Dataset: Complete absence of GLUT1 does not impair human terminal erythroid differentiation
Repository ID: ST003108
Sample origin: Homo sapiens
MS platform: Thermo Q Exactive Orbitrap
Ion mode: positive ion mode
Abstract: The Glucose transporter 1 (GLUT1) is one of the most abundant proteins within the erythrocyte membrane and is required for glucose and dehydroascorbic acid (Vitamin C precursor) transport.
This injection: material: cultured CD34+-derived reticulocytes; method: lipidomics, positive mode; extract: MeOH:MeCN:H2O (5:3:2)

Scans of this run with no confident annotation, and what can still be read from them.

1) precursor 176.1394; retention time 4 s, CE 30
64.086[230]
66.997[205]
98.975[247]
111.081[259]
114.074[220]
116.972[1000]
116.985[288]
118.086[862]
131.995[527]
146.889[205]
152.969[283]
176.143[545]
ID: Unassigned. The spectrum may be mixed.

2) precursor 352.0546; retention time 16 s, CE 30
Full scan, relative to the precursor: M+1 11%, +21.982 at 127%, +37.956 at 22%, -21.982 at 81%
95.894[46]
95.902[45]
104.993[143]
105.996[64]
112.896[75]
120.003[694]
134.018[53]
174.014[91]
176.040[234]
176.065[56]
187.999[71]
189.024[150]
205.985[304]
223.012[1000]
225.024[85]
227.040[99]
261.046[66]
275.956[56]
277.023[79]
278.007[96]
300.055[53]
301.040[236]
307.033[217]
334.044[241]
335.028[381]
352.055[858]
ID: Mass differences fit NH3 to 335.028, CH3NO to 307.033, C5H7NO3 to 223.012.

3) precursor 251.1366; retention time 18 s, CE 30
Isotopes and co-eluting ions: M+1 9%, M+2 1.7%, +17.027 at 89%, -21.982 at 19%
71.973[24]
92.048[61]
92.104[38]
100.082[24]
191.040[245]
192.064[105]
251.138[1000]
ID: Composition C11H20N2NaO3+; not identified further. This ion alone may not settle the call.
